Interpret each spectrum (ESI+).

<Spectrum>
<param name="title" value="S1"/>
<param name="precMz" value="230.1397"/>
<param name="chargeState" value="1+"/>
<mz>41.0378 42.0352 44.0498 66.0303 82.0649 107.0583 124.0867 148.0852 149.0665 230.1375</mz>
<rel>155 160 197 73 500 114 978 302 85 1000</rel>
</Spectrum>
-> By mass alone: 82.0649 C5H8N+, 44.0498 C2H6N+, 41.0378 C3H5+. Elutes at 53.6 min.

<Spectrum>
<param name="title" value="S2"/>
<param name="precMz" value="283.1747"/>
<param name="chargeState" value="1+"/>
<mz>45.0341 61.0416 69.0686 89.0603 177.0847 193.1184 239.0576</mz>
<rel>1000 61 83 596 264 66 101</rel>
<label>"C2H5O+" "" "" "C4H9O2+" "" "" ""</label>
</Spectrum>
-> Likely formula C12H26O7 ([M+H]+, ion C12H27O7+). This scan alone may not settle the call. Estimated probability 0.82. Elutes at 53.8 min.
Candidates for C12H26O7 [M+H]+, with the chance of each: Hexaethylene glycol, OCCOCCOCCOCCOCCOCCO 31% | none of these 69%

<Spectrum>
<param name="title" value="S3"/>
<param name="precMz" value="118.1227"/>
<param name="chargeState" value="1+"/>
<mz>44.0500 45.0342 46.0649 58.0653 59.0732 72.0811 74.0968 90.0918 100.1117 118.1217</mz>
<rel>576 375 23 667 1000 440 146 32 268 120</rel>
<label>"C2H6N+ (C4H10O lost)" "C2H5O+ (C4H11N lost)" "" "C3H8N+ (C3H8O lost)" "" "C4H10N+ (C2H6O lost)" "C4H12N+ (C2H4O lost)" "" "C6H14N+ (H2O lost)" "C6H16NO+ (precursor)"</label>
</Spectrum>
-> Likely N,N-Diethylethanolamine, CCN(CC)CCO (C6H15NO, [M+H]+). Class: Organonitrogen compounds. Estimated probability 0.80. Elutes at 53.0 min.
Candidates for C6H15NO [M+H]+, with the chance of each: N,N-Diethylethanolamine, CCN(CC)CCO 80% | none of these 20%

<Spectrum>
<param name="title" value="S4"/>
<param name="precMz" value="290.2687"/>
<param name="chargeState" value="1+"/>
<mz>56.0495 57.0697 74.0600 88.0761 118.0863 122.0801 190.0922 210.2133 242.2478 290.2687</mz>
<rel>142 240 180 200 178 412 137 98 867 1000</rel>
<label>"C3H6N+" "C4H9+" "C3H8NO+" "C4H10NO+" "C5H12NO2+" "C4H12NO3+" "" "" "C15H32NO+ (CH4O2 lost)" "C16H36NO3+ (precursor)"</label>
</Spectrum>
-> [M+H]+ of C16H35NO3; a weak lead is N,N-bis(2-hydroxyethyl)dodecan-1-amine oxide, CCCCCCCCCCCC[N+]([O-])(CCO)CCO or something close to it. Estimated probability 0.53. Elutes at 54.4 min.
Candidates for C16H35NO3 [M+H]+, with the chance of each: N,N-bis(2-hydroxyethyl)dodecan-1-amine oxide, CCCCCCCCCCCC[N+]([O-])(CCO)CCO 53% | none of these 47%

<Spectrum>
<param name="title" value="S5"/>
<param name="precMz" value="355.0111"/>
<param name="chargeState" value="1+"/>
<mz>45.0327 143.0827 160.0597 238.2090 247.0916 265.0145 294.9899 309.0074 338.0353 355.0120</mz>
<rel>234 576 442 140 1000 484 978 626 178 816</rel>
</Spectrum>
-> Neutral losses: C2H4O2 to 294.9899. By mass alone: 45.0327 C2H5O+. Elutes at 54.4 min.

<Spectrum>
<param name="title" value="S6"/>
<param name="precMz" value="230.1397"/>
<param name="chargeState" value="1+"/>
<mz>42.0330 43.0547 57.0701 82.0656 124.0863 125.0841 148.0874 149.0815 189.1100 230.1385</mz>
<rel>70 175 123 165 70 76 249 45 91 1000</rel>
<label>"C2H4N+" "C3H7+" "C4H9+" "C5H8N+" "C6H10N3+" "" "C8H10N3+ (C4H6N2 lost)" "C7H9N4+ (C5H7N lost)" "" "C12H16N5+ (precursor)"</label>
</Spectrum>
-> Tentative composition C12H16N5+. Estimated probability 0.67. Elutes at 55.2 min.

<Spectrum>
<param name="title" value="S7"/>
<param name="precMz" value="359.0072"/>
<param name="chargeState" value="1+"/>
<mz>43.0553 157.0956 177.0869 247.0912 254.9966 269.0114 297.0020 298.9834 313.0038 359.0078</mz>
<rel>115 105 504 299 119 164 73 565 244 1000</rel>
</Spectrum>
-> No confident match or formula. Elutes at 53.6 min.

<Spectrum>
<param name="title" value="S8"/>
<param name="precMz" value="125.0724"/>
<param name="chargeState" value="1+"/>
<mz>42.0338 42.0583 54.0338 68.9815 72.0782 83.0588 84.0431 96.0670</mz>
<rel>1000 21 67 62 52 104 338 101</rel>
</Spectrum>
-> By mass alone: 54.0338 C3H4N+, 42.0338 C2H4N+. Elutes at 54.9 min.

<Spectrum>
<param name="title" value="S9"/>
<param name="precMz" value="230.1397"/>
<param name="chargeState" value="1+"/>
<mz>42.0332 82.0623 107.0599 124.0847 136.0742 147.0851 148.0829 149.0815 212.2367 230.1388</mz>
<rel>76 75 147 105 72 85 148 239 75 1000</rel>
<label>"C2H4N+" "" "C6H7N2+" "" "C6H8N4+•" "" "" "C7H9N4+ (C5H7N lost)" "" "C12H16N5+ (precursor)"</label>
</Spectrum>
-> Tentative composition C12H16N5+. This scan alone may not settle the call. Estimated probability 0.89. Elutes at 53.1 min.

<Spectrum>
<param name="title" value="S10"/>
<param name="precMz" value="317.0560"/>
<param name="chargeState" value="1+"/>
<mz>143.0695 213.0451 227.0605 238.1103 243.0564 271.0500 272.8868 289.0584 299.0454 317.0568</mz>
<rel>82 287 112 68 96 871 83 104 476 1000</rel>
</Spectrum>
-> Neutral losses: H2O to 299.0454, CH2O2 to 271.0500, C2H2O3 to 243.0564. Formula candidates: C10H13N4O6S+, score 0.24; C13H14N2NaO4S+, score 0.09. Elutes at 53.9 min.

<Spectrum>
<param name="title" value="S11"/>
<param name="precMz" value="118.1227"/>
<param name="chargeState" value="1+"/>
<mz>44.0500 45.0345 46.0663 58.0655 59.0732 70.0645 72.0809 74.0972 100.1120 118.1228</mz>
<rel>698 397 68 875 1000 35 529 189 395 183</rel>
<label>"C2H6N+ (C4H10O lost)" "C2H5O+ (C4H11N lost)" "" "C3H8N+ (C3H8O lost)" "" "" "C4H10N+ (C2H6O lost)" "C4H12N+ (C2H4O lost)" "C6H14N+ (H2O lost)" "C6H16NO+ (precursor)"</label>
</Spectrum>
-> Likely N,N-Diethylethanolamine, CCN(CC)CCO (C6H15NO, [M+H]+). Estimated probability 0.80. Elutes at 54.6 min.
Candidates for C6H15NO [M+H]+, with the chance of each: N,N-Diethylethanolamine, CCN(CC)CCO 80% | none of these 20%

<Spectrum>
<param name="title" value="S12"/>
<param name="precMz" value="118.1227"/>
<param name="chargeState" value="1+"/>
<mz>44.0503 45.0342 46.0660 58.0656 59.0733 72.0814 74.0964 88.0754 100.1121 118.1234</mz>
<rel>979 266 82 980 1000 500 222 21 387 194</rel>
<label>"C2H6N+ (C4H10O lost)" "C2H5O+ (C4H11N lost)" "C2H8N+ (C4H8O lost)" "C3H8N+ (C3H8O lost)" "" "C4H10N+ (C2H6O lost)" "C4H12N+ (C2H4O lost)" "" "C6H14N+ (H2O lost)" "C6H16NO+ (precursor)"</label>
</Spectrum>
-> Likely N,N-Diethylethanolamine, CCN(CC)CCO (C6H15NO, [M+H]+). Estimated probability 0.80. Elutes at 54.0 min.
Candidates for C6H15NO [M+H]+, with the chance of each: N,N-Diethylethanolamine, CCN(CC)CCO 80% | none of these 20%

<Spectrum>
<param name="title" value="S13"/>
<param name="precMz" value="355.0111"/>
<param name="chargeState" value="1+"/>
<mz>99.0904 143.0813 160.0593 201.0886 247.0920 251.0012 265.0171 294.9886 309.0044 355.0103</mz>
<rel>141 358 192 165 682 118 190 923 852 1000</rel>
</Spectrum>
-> Neutral losses: CH2O2 to 309.0044, C2H4O2 to 294.9886. Elutes at 53.8 min.

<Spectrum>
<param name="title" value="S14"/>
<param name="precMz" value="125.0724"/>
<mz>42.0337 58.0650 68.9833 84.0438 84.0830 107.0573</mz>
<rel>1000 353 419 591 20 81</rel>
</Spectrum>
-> By mass alone: 58.0650 C3H8N+, 42.0337 C2H4N+. Elutes at 54.2 min.

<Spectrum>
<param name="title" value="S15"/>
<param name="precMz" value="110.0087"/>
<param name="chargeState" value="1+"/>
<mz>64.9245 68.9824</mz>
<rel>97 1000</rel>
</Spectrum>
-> Reads as inorganic or metal-containing ion. This scan alone may not settle the call. Estimated probability 0.69. Elutes at 55.3 min.

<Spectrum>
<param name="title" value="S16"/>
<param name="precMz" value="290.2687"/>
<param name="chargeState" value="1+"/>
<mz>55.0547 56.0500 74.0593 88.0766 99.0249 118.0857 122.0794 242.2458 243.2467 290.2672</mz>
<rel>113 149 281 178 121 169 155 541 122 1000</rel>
<label>"C4H7+" "C3H6N+" "C3H8NO+" "C4H10NO+" "" "C5H12NO2+" "" "" "" "C16H36NO3+ (precursor)"</label>
</Spectrum>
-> Composition C16H36NO3+; not identified further. Estimated probability 1.00. Elutes at 53.8 min.

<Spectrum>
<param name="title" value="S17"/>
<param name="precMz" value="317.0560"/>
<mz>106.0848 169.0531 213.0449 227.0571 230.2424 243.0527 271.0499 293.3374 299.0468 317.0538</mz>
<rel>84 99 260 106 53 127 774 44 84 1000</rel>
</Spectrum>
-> Neutral losses: CH2O2 to 271.0499. Formula candidates: C10H13N4O6S+, score 0.21. Elutes at 52.8 min.

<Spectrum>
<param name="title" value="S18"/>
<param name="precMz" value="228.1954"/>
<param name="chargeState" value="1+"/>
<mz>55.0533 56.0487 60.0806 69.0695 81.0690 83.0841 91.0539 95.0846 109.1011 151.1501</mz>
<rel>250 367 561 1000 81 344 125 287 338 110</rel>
<label>"C4H7+" "C3H6N+" "C3H10N+" "C5H9+" "C6H9+" "" "C7H7+" "C7H11+" "C8H13+" ""</label>
</Spectrum>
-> Likely formula C13H25NO2 ([M+H]+, ion C13H26NO2+). Estimated probability 0.79. Elutes at 53.7 min.
Candidates for C13H25NO2 [M+H]+, with the chance of each: 13-aminotridec-8-enoic acid, NCCCCC=CCCCCCCC(=O)O 25% | CC(C)=CCCC(C)CNC(C)(C)C(=O)O 8% | N-(10-oxoundecyl)acetamide, CC(=O)CCCCCCCCCNC(C)=O 5% | N-(11-oxoundecyl)acetamide, CC(=O)NCCCCCCCCCCC=O 4% | none of these 58%

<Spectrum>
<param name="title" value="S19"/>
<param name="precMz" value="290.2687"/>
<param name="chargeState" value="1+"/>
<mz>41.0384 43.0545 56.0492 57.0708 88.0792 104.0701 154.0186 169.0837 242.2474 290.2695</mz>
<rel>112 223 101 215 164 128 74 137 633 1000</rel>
<label>"C3H5+" "C3H7+" "C3H6N+" "C4H9+" "" "C4H10NO2+" "" "" "C15H32NO+ (CH4O2 lost)" "C16H36NO3+ (precursor)"</label>
</Spectrum>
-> Tentative composition C16H36NO3+. Estimated probability 0.79. Elutes at 53.3 min.

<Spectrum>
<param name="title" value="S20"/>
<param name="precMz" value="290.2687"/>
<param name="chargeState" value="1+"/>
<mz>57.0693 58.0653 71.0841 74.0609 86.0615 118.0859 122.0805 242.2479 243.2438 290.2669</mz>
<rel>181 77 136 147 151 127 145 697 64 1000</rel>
<label>"C4H9+" "C3H8N+" "" "C3H8NO+" "" "C5H12NO2+" "C4H12NO3+" "C15H32NO+ (CH4O2 lost)" "" "C16H36NO3+ (precursor)"</label>
</Spectrum>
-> [M+H]+ of C16H35NO3; a weak lead is N,N-bis(2-hydroxyethyl)dodecan-1-amine oxide, CCCCCCCCCCCC[N+]([O-])(CCO)CCO or something close to it. Estimated probability 0.51. Elutes at 54.9 min.
Candidates for C16H35NO3 [M+H]+, with the chance of each: N,N-bis(2-hydroxyethyl)dodecan-1-amine oxide, CCCCCCCCCCCC[N+]([O-])(CCO)CCO 30% | none of these 70%

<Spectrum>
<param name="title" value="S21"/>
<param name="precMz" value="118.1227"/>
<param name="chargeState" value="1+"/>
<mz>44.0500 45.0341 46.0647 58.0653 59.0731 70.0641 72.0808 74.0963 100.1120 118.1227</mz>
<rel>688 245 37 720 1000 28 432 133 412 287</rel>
<label>"C2H6N+ (C4H10O lost)" "C2H5O+ (C4H11N lost)" "" "C3H8N+ (C3H8O lost)" "" "" "C4H10N+ (C2H6O lost)" "C4H12N+ (C2H4O lost)" "C6H14N+ (H2O lost)" "C6H16NO+ (precursor)"</label>
</Spectrum>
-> Likely N,N-Diethylethanolamine, CCN(CC)CCO (C6H15NO, [M+H]+). Class: Organonitrogen compounds. Estimated probability 0.80. Elutes at 53.5 min.
Candidates for C6H15NO [M+H]+, with the chance of each: N,N-Diethylethanolamine, CCN(CC)CCO 80% | none of these 20%

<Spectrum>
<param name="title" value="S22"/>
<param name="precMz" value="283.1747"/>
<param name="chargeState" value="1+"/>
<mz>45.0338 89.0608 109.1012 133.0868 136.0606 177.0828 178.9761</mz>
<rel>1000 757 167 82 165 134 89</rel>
<label>"C2H5O+" "" "C8H13+" "C6H13O3+" "" "" ""</label>
</Spectrum>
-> Tentative composition C12H27O7+. This ion alone may not settle the call. Estimated probability 0.58. Elutes at 55.0 min.

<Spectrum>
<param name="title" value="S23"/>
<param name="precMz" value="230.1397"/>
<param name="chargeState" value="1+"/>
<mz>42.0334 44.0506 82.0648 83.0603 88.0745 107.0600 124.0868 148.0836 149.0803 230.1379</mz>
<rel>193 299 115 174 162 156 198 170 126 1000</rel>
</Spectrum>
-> By mass alone: 107.0600 C6H7N2+, 83.0603 C4H7N2+, 82.0648 C5H8N+, 42.0334 C2H4N+. Elutes at 54.1 min.

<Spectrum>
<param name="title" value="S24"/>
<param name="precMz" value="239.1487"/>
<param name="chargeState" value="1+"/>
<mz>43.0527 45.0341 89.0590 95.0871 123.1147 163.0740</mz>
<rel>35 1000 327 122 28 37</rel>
<label>"" "C2H5O+" "C4H9O2+ (piece *CCOCCO)" "" "" ""</label>
</Spectrum>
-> Likely pentaethylene glycol, OCCOCCOCCOCCOCCO (C10H22O6, [M+H]+). Estimated probability 0.76. Elutes at 53.3 min.
Candidates for C10H22O6 [M+H]+, with the chance of each: pentaethylene glycol, OCCOCCOCCOCCOCCO 76% | none of these 24%

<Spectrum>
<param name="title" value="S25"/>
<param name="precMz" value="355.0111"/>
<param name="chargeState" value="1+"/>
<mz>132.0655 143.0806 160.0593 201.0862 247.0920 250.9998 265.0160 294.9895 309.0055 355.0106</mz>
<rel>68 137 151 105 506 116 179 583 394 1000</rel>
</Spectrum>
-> Neutral losses: CH2O2 to 309.0055, C2H4O2 to 294.9895. By mass alone: 143.0806 C6H11N2O2+, 132.0655 C5H10NO3+. Elutes at 53.3 min.

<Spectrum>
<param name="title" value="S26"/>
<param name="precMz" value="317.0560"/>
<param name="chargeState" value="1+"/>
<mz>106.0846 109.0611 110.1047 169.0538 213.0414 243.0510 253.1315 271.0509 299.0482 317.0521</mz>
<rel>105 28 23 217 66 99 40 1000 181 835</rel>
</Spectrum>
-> Neutral losses: CH2O2 to 271.0509. Formula candidates: C10H13N4O6S+, score 0.16. Elutes at 55.1 min.

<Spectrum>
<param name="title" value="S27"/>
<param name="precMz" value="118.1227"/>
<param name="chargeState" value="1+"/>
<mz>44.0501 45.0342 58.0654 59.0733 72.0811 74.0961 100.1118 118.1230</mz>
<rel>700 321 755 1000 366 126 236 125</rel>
<label>"C2H6N+ (C4H10O lost)" "C2H5O+ (C4H11N lost)" "C3H8N+ (C3H8O lost)" "" "C4H10N+ (C2H6O lost)" "C4H12N+ (C2H4O lost)" "C6H14N+ (H2O lost)" "C6H16NO+ (precursor)"</label>
</Spectrum>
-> Likely N,N-Diethylethanolamine, CCN(CC)CCO (C6H15NO, [M+H]+). Estimated probability 0.80. Elutes at 55.1 min.
Candidates for C6H15NO [M+H]+, with the chance of each: N,N-Diethylethanolamine, CCN(CC)CCO 80% | none of these 20%

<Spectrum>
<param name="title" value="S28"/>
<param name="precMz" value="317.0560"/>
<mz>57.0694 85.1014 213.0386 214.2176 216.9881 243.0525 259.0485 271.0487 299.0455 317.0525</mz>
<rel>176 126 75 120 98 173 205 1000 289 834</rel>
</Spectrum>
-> Neutral losses: H2O to 299.0455, CH2O2 to 271.0487. By mass alone: 85.1014 C6H13+, 57.0694 C4H9+. Formula candidates: C10H13N4O6S+, score 0.25. Elutes at 53.4 min.

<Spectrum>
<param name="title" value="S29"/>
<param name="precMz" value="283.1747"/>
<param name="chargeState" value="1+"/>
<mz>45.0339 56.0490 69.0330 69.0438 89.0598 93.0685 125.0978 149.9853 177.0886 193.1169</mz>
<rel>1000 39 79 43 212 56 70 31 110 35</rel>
<label>"C2H5O+" "" "C4H5O+" "" "C4H9O2+ (piece *CCOCCO)" "" "" "" "" ""</label>
</Spectrum>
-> Likely Hexaethylene glycol, OCCOCCOCCOCCOCCOCCO (C12H26O7, [M+H]+). This scan alone may not settle the call. Estimated probability 0.81. Elutes at 53.2 min.
Candidates for C12H26O7 [M+H]+, with the chance of each: Hexaethylene glycol, OCCOCCOCCOCCOCCOCCO 81% | none of these 19%

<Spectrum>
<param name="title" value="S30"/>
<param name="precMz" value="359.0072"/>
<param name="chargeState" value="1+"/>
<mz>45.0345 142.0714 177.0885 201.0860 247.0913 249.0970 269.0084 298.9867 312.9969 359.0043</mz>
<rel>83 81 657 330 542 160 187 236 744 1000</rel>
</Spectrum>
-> Neutral losses: C2H4O2 to 298.9867. By mass alone: 45.0345 C2H5O+. Elutes at 52.9 min.

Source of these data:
Organism or sample type: Homo sapiens
MS platform: 6545 Q-TOF LC/MS
Study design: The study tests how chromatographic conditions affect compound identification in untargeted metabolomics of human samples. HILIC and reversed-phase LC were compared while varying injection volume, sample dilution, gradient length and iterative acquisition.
Dose: 8 uL injection
Study: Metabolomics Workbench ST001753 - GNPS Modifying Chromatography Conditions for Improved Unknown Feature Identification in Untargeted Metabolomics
